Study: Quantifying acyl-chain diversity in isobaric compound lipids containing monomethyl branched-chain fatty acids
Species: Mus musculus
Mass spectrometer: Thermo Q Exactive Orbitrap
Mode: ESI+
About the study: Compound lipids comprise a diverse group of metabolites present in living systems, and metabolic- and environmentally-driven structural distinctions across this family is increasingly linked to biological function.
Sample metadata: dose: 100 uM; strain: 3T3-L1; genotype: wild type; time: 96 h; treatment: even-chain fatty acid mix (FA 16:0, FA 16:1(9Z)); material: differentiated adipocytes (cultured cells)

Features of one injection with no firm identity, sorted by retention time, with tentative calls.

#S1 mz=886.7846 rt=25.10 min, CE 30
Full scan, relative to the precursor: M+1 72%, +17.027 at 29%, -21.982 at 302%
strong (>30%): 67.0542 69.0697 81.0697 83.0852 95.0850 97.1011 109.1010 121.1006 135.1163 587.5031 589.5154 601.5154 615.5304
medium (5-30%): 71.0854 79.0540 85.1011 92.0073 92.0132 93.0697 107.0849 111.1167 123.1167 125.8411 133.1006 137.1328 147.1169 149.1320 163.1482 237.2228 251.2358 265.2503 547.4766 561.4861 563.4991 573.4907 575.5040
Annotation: Ion formula probably C56H104NO6+.
Annotated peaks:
67.0542 C5H7+
69.0697 C5H9+
71.0854 C5H11+
79.0540 C6H7+
81.0697 C6H9+
83.0852 C6H11+
85.1011 C6H13+
93.0697 C7H9+
95.0850 C7H11+
97.1011 C7H13+
107.0849 C8H11+
109.1010 C8H13+
111.1167 C8H15+
121.1006 C9H13+
123.1167 C9H15+
133.1006 C10H13+
135.1163 C10H15+
137.1328 C10H17+
147.1169 C11H15+
149.1320 C11H17+
163.1482 C12H19+
251.2358 C17H31O+
561.4861 C36H65O4+
587.5031 C38H67O4+

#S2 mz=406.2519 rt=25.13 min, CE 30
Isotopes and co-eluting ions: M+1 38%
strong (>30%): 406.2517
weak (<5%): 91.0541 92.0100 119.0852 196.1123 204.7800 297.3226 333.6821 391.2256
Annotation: [M+H]+ of C30H31N; best candidate, uncertain: diAMS, CC(C)(c1ccccc1)c1ccc(Nc2ccc(C(C)(C)c3ccccc3)cc2)cc1.

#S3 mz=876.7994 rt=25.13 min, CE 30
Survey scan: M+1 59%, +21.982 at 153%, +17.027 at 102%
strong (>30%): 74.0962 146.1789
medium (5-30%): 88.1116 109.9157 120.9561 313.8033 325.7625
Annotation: Ion formula probably C55H106NO6+. Much of the strong signal is not assigned to this ion.

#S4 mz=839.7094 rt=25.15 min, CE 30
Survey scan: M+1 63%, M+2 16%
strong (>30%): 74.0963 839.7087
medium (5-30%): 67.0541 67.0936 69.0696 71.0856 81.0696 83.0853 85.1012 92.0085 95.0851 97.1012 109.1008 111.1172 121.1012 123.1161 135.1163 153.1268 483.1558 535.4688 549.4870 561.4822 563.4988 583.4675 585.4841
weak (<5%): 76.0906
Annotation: Ion formula C52H96NaO6+; adduct and structure open. Likely class: Glycerolipids.
Annotated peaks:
67.0541 C5H7+
69.0696 C5H9+
71.0856 C5H11+
81.0696 C6H9+
83.0853 C6H11+
85.1012 C6H13+
95.0851 C7H11+
97.1012 C7H13+
109.1008 C8H13+
111.1172 C8H15+
121.1012 C9H13+
123.1161 C9H15+
135.1163 C10H15+
153.1268 C10H17O+
535.4688 C32H64NaO4+
549.4870 C35H65O4+
561.4822 C34H66NaO4+
563.4988 C34H68NaO4+
583.4675 C36H64NaO4+
585.4841 C36H66NaO4+
839.7087 C52H96NaO6+ precursor

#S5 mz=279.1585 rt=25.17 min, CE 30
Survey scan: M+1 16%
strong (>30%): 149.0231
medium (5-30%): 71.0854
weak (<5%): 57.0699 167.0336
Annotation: [M+H]+ of C16H22O4; best candidate, uncertain: MEHP, CCCCC(CC)COC(=O)c1ccccc1C(=O)O. Likely class: Benzene and substituted derivatives.
Structure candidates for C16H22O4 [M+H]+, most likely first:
MEHP, CCCCC(CC)COC(=O)c1ccccc1C(=O)O: 66%
Octyl hydrogen phthalate, CCCCCCCCOC(=O)c1ccccc1C(=O)O: 4%
none of these: 30%
Annotated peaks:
57.0699 C4H9+
71.0854 C5H11+
149.0231 C8H5O3+

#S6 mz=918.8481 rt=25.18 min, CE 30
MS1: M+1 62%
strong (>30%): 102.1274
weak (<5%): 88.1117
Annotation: Ion formula probably C58H112NO6+.

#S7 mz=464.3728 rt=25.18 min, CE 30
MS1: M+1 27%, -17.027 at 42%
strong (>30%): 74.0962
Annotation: Ion formula probably C28H50NO4+.
Annotated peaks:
74.0962 C4H12N+

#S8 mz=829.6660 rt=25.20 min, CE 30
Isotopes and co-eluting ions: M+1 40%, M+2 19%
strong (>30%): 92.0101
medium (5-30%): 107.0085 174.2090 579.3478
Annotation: Ion formula probably C50H94KO6+.

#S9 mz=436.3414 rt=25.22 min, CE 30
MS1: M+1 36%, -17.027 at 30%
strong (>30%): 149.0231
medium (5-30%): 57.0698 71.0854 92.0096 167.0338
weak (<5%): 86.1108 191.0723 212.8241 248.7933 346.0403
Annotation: Ion C26H46NO4+, likely [M+NH4]+ of C26H42O4; structure open. Likely class: Benzene and substituted derivatives.
Structure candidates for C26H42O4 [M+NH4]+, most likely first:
Dinonyl phthalate, CCCCCCCCCOC(=O)c1ccccc1C(=O)OCCCCCCCCC: 11%
Octyl decyl phthalate, CCCCCCCCCCOC(=O)c1ccccc1C(=O)OCCCCCCCC: 5%
1-O-heptyl 2-O-undecyl benzene-1,2-dicarboxylate, CCCCCCCCCCCOC(=O)c1ccccc1C(=O)OCCCCCCC: 4%
bis(2-ethylheptyl) benzene-1,2-dicarboxylate, CCCCCC(CC)COC(=O)c1ccccc1C(=O)OCC(CC)CCCCC: 3%
none of these: 77%
Annotated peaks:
57.0698 C4H9+
71.0854 C5H11+
149.0231 C8H5O3+
167.0338 C8H7O4+

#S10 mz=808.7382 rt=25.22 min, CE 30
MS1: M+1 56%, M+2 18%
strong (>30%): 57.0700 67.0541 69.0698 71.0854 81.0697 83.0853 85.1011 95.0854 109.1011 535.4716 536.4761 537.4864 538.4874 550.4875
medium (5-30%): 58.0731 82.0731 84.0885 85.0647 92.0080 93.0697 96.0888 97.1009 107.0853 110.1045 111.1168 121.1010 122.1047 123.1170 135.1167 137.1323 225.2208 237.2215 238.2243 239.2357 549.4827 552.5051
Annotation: Ion formula probably C50H98NO6+. Likely class: Glycerolipids.
Annotated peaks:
57.0700 C4H9+
67.0541 C5H7+
69.0698 C5H9+
71.0854 C5H11+
81.0697 C6H9+
83.0853 C6H11+
85.0647 C5H9O+
85.1011 C6H13+
93.0697 C7H9+
95.0854 C7H11+
97.1009 C7H13+
107.0853 C8H11+
109.1011 C8H13+
111.1168 C8H15+
121.1010 C9H13+
123.1170 C9H15+
135.1167 C10H15+
137.1323 C10H17+
225.2208 C15H29O+
237.2215 C16H29O+
239.2357 C16H31O+
535.4716 C34H63O4+
537.4864 C34H65O4+

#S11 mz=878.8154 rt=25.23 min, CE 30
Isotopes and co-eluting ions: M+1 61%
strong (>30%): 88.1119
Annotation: Ion formula probably C55H108NO6+. A better scan would help confirm this.

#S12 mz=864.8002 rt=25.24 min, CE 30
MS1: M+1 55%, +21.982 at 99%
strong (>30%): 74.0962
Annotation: Ion formula probably C54H106NO6+.

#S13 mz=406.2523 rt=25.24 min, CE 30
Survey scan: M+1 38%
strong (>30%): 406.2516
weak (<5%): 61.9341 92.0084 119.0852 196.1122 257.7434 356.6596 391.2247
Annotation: Ion formula C30H32N+; adduct and structure open. A better scan would help confirm this.

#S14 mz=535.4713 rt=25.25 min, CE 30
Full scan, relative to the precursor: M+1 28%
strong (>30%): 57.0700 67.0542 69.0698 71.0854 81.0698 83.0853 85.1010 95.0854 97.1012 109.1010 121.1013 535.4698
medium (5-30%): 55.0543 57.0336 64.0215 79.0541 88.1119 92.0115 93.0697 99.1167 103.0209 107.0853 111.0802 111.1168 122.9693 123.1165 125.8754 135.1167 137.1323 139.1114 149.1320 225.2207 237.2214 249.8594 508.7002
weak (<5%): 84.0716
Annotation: Ion C34H63O4+, likely [M+H-H2O]+ of C34H64O5; structure open.
Annotated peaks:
55.0543 C4H7+
57.0336 C3H5O+
57.0700 C4H9+
67.0542 C5H7+
69.0698 C5H9+
71.0854 C5H11+
79.0541 C6H7+
81.0698 C6H9+
83.0853 C6H11+
85.1010 C6H13+
93.0697 C7H9+
95.0854 C7H11+
97.1012 C7H13+
99.1167 C7H15+
107.0853 C8H11+
109.1010 C8H13+
111.0802 C7H11O+
111.1168 C8H15+
121.1013 C9H13+
123.1165 C9H15+
135.1167 C10H15+
137.1323 C10H17+
139.1114 C9H15O+
149.1320 C11H17+
225.2207 C15H29O+
237.2214 C16H29O+
535.4698 C34H63O4+ precursor

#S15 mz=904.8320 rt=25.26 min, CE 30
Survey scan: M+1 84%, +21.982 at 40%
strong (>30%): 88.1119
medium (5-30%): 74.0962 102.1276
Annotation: Ion formula probably C57H110NO6+. Likely class: Glycerolipids.

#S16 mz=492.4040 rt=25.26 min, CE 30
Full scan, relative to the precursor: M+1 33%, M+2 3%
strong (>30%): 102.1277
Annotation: Ion formula probably C30H54NO4+.
